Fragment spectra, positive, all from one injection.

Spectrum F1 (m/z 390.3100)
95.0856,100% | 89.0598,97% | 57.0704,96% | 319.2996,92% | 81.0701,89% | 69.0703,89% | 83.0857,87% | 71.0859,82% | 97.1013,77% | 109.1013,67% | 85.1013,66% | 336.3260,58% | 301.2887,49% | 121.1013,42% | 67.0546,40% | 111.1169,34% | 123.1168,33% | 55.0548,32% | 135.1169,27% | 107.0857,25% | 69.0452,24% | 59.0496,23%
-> Low-mass fragments fit 135.1169 C10H15+, 123.1168 C9H15+, 121.1013 C9H13+, 111.1169 C8H15+, 109.1013 C8H13+, 107.0857 C8H11+, 97.1013 C7H13+, 95.0856 C7H11+, 89.0598 C4H9O2+, 85.1013 C6H13+, 83.0857 C6H11+, 81.0701 C6H9+, 71.0859 C5H11+, 69.0703 C5H9+, 69.0452 C3H5N2+, 67.0546 C5H7+, 59.0496 C3H7O+, 57.0704 C4H9+, 55.0548 C4H7+. Commonly read as 89.0598 (polyethylene glycol unit), though other structures fit. No formula scored well. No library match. RT 2.6 min.

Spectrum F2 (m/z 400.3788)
311.2943,100% C20H39O2+ (loss of C4H11NO) | 400.3788,25% C24H50NO3+ (precursor) | 312.2977,11% | 57.0704,4% C4H9+
-> [M]+ of C24H50NO3; a weak lead is 2-hydroxyethyl-dimethyl-(2-octadecanoyloxyethyl)azanium, CCCCCCCCCCCCCCCCCC(=O)OCC[N+](C)(C)CCO or something close to it. Confidence 0.51. RT 2.6 min.
Structure candidates for C24H50NO3 [M]+, most likely first: 2-hydroxyethyl-dimethyl-(2-octadecanoyloxyethyl)azanium, CCCCCCCCCCCCCCCCCC(=O)OCC[N+](C)(C)CCO, p=30%; other, p=70%

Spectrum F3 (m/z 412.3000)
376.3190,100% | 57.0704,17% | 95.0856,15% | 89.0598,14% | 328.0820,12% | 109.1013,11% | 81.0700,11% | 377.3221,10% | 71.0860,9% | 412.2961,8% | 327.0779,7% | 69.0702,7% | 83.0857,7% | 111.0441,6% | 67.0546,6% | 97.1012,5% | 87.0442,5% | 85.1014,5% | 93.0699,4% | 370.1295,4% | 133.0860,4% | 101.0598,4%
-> Low-mass fragments fit 111.0441 C6H7O2+, 109.1013 C8H13+, 97.1012 C7H13+, 95.0856 C7H11+, 89.0598 C4H9O2+, 87.0442 C4H7O2+, 83.0857 C6H11+, 81.0700 C6H9+, 71.0860 C5H11+, 69.0702 C5H9+, 67.0546 C5H7+, 57.0704 C4H9+. No formula scored well. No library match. RT 2.6 min.

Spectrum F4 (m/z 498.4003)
89.0599,100% C4H9O2+ | 133.0860,47% C6H13O3+ | 57.0704,26% C4H9+ | 71.0859,24% C5H11+ | 85.1014,20% C6H13+ | 177.1124,10% C8H17O4+ | 90.0632,10% | 91.0576,8% | 73.0471,7% | 329.9822,7% | 134.0895,6% | 73.0651,6% C4H9O+ | 83.0856,4% C6H11+ | 97.1012,4% C7H13+ | 81.0701,4% C6H9+ | 87.0443,4% C4H7O2+ | 69.0703,4% C5H9+
-> [M+NH4]+ of C25H52O8; a weak lead is CCCCCCCCCCCOCCOCCOCCOCCOCCOCCOCCO or something close to it. Class: Organooxygen compounds. Confidence 0.52. RT 2.6 min.
Structure candidates for C25H52O8 [M+NH4]+, most likely first: CCCCCCCCCCOCC(C)OCCOCCOCCOCCOCCOCCO, p=30%; CCCCCCCCCCCOCCOCCOCCOCCOCCOCCOCCO, p=12%; other, p=58%

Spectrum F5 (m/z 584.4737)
89.0598,100% C4H9O2+ | 133.0860,46% C6H13O3+ | 71.0859,27% C5H11+ | 57.0704,23% C4H9+ | 85.1014,17% C6H13+ | 177.1123,15% C8H17O4+ | 87.0442,7% C4H7O2+ | 73.0652,6% C4H9O+ | 117.0911,6% C6H13O2+ | 97.1012,5% C7H13+ | 83.0857,4% C6H11+
-> [M+NH4]+ of C30H62O9; a weak lead is CCCCCCCCCCCCCCOCCOCCOCCOCCOCCOCCOCCOCCO or something close to it. Class: Organooxygen compounds. Confidence 0.50. RT 2.6 min.
Structure candidates for C30H62O9 [M+NH4]+, most likely first: CCCCCCCCCCCCCCOCCOCCOCCOCCOCCOCCOCCOCCO, p=50%; other, p=50%

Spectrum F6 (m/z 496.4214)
89.0598,100% | 133.0860,50% | 71.0858,27% C5H11+ | 57.0704,25% C4H9+ | 85.1013,17% C6H13+ | 177.1123,13% | 283.1750,10% C12H27O7+ | 479.3950,7% C26H55O7+ (loss of NH3) | 73.0651,6% C4H9O+ | 83.0857,4% C6H11+ | 97.1013,4% C7H13+ | 285.2780,4%
-> [M+NH4]+ of C26H54O7; a weak lead is 3,6,9,12,15,18-Hexaoxadotriacontan-1-ol, CCCCCCCCCCCCCCOCCOCCOCCOCCOCCOCCO or something close to it. Class: Organooxygen compounds. Confidence 0.53. RT 2.6 min.
Structure candidates for C26H54O7 [M+NH4]+, most likely first: 3,6,9,12,15,18-Hexaoxadotriacontan-1-ol, CCCCCCCCCCCCCCOCCOCCOCCOCCOCCOCCO, p=35%; other, p=65%

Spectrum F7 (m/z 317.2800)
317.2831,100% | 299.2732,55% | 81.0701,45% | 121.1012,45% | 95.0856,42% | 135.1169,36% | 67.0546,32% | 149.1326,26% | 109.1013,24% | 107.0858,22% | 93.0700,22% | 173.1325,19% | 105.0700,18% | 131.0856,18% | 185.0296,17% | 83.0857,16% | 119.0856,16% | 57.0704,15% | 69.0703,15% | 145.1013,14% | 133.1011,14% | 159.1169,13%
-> Low-mass fragments fit 109.1013 C8H13+, 107.0858 C8H11+, 105.0700 C8H9+, 95.0856 C7H11+, 93.0700 C7H9+, 83.0857 C6H11+, 81.0701 C6H9+, 69.0703 C5H9+, 67.0546 C5H7+, 57.0704 C4H9+. No formula scored well. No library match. RT 2.6 min.

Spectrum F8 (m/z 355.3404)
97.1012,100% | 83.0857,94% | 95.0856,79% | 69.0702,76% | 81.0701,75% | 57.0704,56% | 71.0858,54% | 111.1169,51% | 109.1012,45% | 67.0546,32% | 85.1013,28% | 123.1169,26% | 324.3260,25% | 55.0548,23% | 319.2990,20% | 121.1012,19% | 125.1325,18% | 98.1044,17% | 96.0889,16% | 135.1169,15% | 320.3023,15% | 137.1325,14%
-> Tentative composition C22H44NO2+. The selected precursor is its M+1 isotope peak. Confidence 0.76. RT 2.6 min.

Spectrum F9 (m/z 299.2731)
57.0704,100% C4H9+ | 299.2704,72% C22H35+ (precursor) | 71.0858,64% C5H11+ | 81.0700,56% C6H9+ | 95.0856,50% C7H11+ | 62.0605,44% | 109.1012,38% C8H13+ | 69.0702,38% C5H9+ | 85.1013,37% C6H13+ | 83.0857,32% C6H11+ | 67.0546,31% C5H7+ | 173.1322,23% C13H17+ | 55.0548,22% C4H7+ | 97.1013,19% C7H13+ | 145.1012,18% C11H13+ | 187.1483,17% C14H19+ | 131.0856,17% C10H11+ | 57.0340,17% | 123.1169,17% C9H15+ | 257.2656,17% | 133.1012,16% C10H13+ | 121.1011,15% C9H13+
-> Tentative composition C22H35+. This ion alone may not settle the call. Confidence 0.78. RT 2.7 min.

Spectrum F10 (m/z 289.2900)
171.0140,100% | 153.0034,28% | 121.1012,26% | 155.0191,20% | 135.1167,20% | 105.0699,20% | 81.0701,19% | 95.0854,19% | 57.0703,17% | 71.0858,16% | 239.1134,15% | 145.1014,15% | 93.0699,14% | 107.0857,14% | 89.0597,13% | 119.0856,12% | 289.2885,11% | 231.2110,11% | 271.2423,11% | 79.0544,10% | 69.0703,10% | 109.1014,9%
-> Low-mass fragments fit 135.1167 C10H15+, 121.1012 C9H13+, 119.0856 C9H11+, 109.1014 C8H13+, 107.0857 C8H11+, 105.0699 C8H9+, 95.0854 C7H11+, 93.0699 C7H9+, 89.0597 C4H9O2+, 81.0701 C6H9+, 79.0544 C6H7+, 71.0858 C5H11+, 69.0703 C5H9+, 57.0703 C4H9+. No formula scored well. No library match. RT 2.7 min.

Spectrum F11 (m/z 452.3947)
89.0598,100% | 133.0860,54% | 71.0859,28% C5H11+ | 57.0704,25% C4H9+ | 85.1013,20% C6H13+ | 239.1490,19% C10H23O6+ | 435.3685,10% C24H51O6+ (loss of NH3) | 177.1123,10% | 97.1012,5% C7H13+ | 69.0702,4% C5H9+ | 87.0442,4% C4H7O2+
-> [M+NH4]+ of C24H50O6; a weak lead is CCCCCCCCCCCCCCOCCOCCOCCOCCOCCO or something close to it. Class: Organooxygen compounds. Confidence 0.52. RT 2.7 min.
Structure candidates for C24H50O6 [M+NH4]+, most likely first: CCCCCCCCCCCCCCOCCOCCOCCOCCOCCO, p=34%; other, p=66%

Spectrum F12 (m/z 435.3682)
89.0598,100% | 133.0860,41% | 57.0704,38% C4H9+ | 71.0859,36% C5H11+ | 85.1014,26% C6H13+ | 157.1223,14% C9H17O2+ | 87.0442,10% C4H7O2+ | 69.0703,10% C5H9+ | 81.0700,9% C6H9+ | 95.0853,8% C7H11+ | 83.0857,7% C6H11+ | 239.1492,7% C10H23O6+ | 109.1012,7% C8H13+ | 97.1013,5% C7H13+ | 107.0856,5% C8H11+ | 177.1124,5% | 67.0547,5% C5H7+ | 121.1015,5% C9H13+ | 269.2476,5% | 171.1387,5% C10H19O2+ | 73.0652,4% C4H9O+ | 111.1171,4% C8H15+
-> [M+H]+ of C24H50O6; a weak lead is CCCCCCCCCCCCCCOCCOCCOCCOCCOCCO or something close to it. Class: Organooxygen compounds. Confidence 0.52. RT 2.7 min.
Structure candidates for C24H50O6 [M+H]+, most likely first: CCCCCCCCCCCCCCOCCOCCOCCOCCOCCO, p=52%; other, p=48%

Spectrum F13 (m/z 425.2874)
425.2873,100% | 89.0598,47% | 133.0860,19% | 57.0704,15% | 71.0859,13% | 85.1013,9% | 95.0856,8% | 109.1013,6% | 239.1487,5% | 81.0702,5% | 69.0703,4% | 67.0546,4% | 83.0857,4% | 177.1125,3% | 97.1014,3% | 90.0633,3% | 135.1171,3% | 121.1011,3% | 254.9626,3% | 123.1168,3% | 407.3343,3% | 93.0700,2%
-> Low-mass fragments fit 135.1171 C10H15+, 133.0860 C6H13O3+, 123.1168 C9H15+, 121.1011 C9H13+, 109.1013 C8H13+, 97.1014 C7H13+, 95.0856 C7H11+, 89.0598 C4H9O2+, 85.1013 C6H13+, 83.0857 C6H11+, 81.0702 C6H9+, 71.0859 C5H11+, 69.0703 C5H9+, 67.0546 C5H7+, 57.0704 C4H9+. Commonly read as 133.0860 (polyethylene glycol unit), 89.0598 (polyethylene glycol unit), though other structures fit. No formula scored well. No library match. RT 2.7 min.

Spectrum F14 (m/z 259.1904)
129.0547,100% C6H9O3+ | 111.0442,85% C6H7O2+ | 101.0598,75% C5H9O2+ | 147.0653,55% C6H11O4+ | 71.0858,29% C5H11+ | 57.0704,25% C4H9+ | 83.0493,13% C5H7O+ | 55.0548,13% C4H7+
-> [M+H]+ of C14H26O4; probably Mono(2-ethylhexyl) adipate, CCCCC(CC)COC(=O)CCCCC(=O)O or a near isomer. Class: Fatty Acyls. Confidence 0.83. RT 2.7 min.
Structure candidates for C14H26O4 [M+H]+, most likely first: Mono(2-ethylhexyl) adipate, CCCCC(CC)COC(=O)CCCCC(=O)O, p=20%; Diisobutyl adipate, CC(C)COC(=O)CCCCC(=O)OCC(C)C, p=4%; other, p=76%

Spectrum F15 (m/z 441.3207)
111.0442,100% C6H7O2+ | 57.0704,69% C4H9+ | 101.0598,68% C5H9O2+ | 441.3213,66% C25H45O6+ (precursor) | 71.0859,64% C5H11+ | 95.0856,63% C7H11+ | 81.0701,56% C6H9+ | 91.0543,51% C7H7+ | 129.0547,44% C6H9O3+ | 109.1012,42% C8H13+ | 83.0857,37% C6H11+ | 85.1013,33% C6H13+ | 69.0702,30% C5H9+ | 55.0548,29% C4H7+ | 83.0493,29% C5H7O+ | 67.0546,22% C5H7+ | 123.1167,21% C9H15+ | 89.0598,21% | 87.0442,19% C4H7O2+ | 121.1012,19% C9H13+ | 133.1010,16% C10H13+ | 135.1166,16% C10H15+
-> Tentative composition C25H45O6+. RT 2.7 min.

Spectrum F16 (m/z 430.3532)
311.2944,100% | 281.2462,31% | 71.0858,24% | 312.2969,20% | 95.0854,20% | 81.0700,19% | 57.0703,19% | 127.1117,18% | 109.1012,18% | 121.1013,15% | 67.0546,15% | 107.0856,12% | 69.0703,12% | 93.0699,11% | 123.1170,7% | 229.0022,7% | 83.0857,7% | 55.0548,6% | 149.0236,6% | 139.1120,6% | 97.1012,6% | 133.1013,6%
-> Low-mass fragments fit 139.1120 C9H15O+, 133.1013 C10H13+, 127.1117 C8H15O+, 123.1170 C9H15+, 121.1013 C9H13+, 109.1012 C8H13+, 107.0856 C8H11+, 97.1012 C7H13+, 95.0854 C7H11+, 93.0699 C7H9+, 83.0857 C6H11+, 81.0700 C6H9+, 71.0858 C5H11+, 69.0703 C5H9+, 67.0546 C5H7+, 57.0703 C4H9+, 55.0548 C4H7+. No formula scored well. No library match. RT 2.7 min.

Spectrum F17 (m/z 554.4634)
71.0858,100% C5H11+ | 89.0598,94% | 57.0704,79% C4H9+ | 59.0497,56% C3H7O+ | 87.0442,38% C4H7O2+ | 85.1013,35% C6H13+ | 133.0860,29% | 117.0911,24% C6H13O2+ | 73.0286,13% C3H5O2+ | 83.0859,13% C6H11+ | 255.2323,13% C16H31O2+ | 97.1013,11% C7H13+ | 81.0700,10% C6H9+ | 69.0702,10% C5H9+ | 113.1323,10% C8H17+ | 283.2628,10% C18H35O2+ | 103.0392,8% C4H7O3+ | 95.0854,8% C7H11+ | 111.1168,8% C8H15+ | 177.1121,7% | 101.0962,6% C6H13O+ | 73.0650,6% C4H9O+
-> [M+NH4]+ of C29H60O8; a weak lead is CCCCCCCCCCCCCCCOCCOCCOCCOCCOCCOCCOCCO or something close to it. Class: Organooxygen compounds. Confidence 0.60. RT 2.7 min.
Structure candidates for C29H60O8 [M+NH4]+, most likely first: CCCCCCCCCCCCCCCOCCOCCOCCOCCOCCOCCOCCO, p=60%; other, p=40%

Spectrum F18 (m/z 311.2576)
95.0856,100% C7H11+ | 81.0701,85% C6H9+ | 270.2793,82% | 69.0702,77% C5H9+ | 83.0857,61% C6H11+ | 121.1012,60% C9H13+ | 109.1012,59% C8H13+ | 57.0704,59% C4H9+ | 71.0858,52% C5H11+ | 67.0546,50% C5H7+ | 279.2318,46% C18H31O2+ (loss of CH4O) | 135.1171,43% C10H15+ | 123.1170,43% C9H15+ | 97.1012,42% C7H13+ | 93.0699,40% C7H9+ | 107.0857,36% C8H11+ | 141.1273,34% C9H17O+ | 153.1275,33% C10H17O+ | 55.0548,32% C4H7+ | 183.1378,27% C11H19O2+ | 311.2575,27% C19H35O3+ (precursor) | 79.0546,22% C6H7+
-> Tentatively the lipid MG 16:1 (C19H36O4, [M+H-H2O]+). Confidence 0.51. RT 2.7 min.

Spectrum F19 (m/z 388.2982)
229.0019,100% | 95.0857,98% C7H11+ | 81.0701,87% C6H9+ | 335.2942,79% | 109.1013,62% C8H13+ | 149.0235,51% | 69.0703,49% C5H9+ | 67.0546,45% C5H7+ | 83.0858,42% C6H11+ | 57.0704,34% C4H9+ | 123.1168,32% C9H15+ | 121.1011,29% C9H13+ | 97.1013,28% C7H13+ | 213.0065,28% | 135.1169,24% C10H15+ | 71.0860,24% C5H11+ | 281.1051,23% | 297.1007,19% | 107.0855,19% C8H11+ | 55.0548,18% C4H7+ | 317.2841,17% | 352.3216,17% C22H42NO2+ (loss of HCl)
-> Tentative composition C22H43ClNO2+. Confidence 0.56. RT 2.7 min.

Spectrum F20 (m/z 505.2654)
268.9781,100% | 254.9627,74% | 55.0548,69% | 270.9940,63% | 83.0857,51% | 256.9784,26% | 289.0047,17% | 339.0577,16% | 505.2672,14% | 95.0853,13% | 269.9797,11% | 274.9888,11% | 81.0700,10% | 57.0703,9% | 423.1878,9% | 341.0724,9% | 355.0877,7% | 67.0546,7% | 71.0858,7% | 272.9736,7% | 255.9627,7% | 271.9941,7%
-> Low-mass fragments fit 95.0853 C7H11+, 83.0857 C6H11+, 81.0700 C6H9+, 71.0858 C5H11+, 67.0546 C5H7+, 57.0703 C4H9+, 55.0548 C4H7+. No formula scored well. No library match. RT 2.7 min.

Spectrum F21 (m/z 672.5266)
89.0598,100% C4H9O2+ | 283.2630,75% C18H35O2+ | 284.2661,66% | 133.0859,66% C6H13O3+ | 71.0859,24% C5H11+ | 57.0704,23% C4H9+ | 85.1013,20% C6H13+ | 285.2692,20% | 177.1121,14% C8H17O4+ | 87.0442,13% C4H7O2+ | 59.0497,12% C3H7O+ | 97.1013,9% C7H13+ | 117.0909,8% C6H13O2+ | 95.0857,8% C7H11+ | 81.0702,8% C6H9+ | 69.0702,8% C5H9+
-> [M+NH4]+ of C34H70O11; a weak lead is CCCCCCCCCCCCCCOCCOCCOCCOCCOCCOCCOCCOCCOCCOCCO or something close to it. Confidence 0.50. RT 2.7 min.
Structure candidates for C34H70O11 [M+NH4]+, most likely first: CCCCCCCCCCCCCCOCCOCCOCCOCCOCCOCCOCCOCCOCCOCCO, p=40%; other, p=60%

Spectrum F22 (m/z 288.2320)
288.2321,100% C19H30NO+ (precursor) | 146.0965,83% C10H12N+ | 119.0857,53% C9H11+ | 142.1591,44% C9H20N+ | 129.0699,43% C10H9+ | 147.0805,34% C10H11O+ | 81.0699,7% C6H9+ | 95.0856,6% C7H11+ | 91.0542,5% C7H7+ | 121.1012,5% C9H13+ | 57.0704,4% C4H9+ | 107.0857,4% C8H11+ | 123.1167,4% C9H15+ | 131.0728,4% | 83.0859,3% C6H11+
-> C19H30NO+; most likely C19H29NO as [M+H]+. No structure assigned. Confidence 0.84. RT 2.7 min.

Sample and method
MS platform: Q Exactive
Run type: blank
Project: ABX 3D Mouse Plates 22-28
Tags: 3DMouse
Accession: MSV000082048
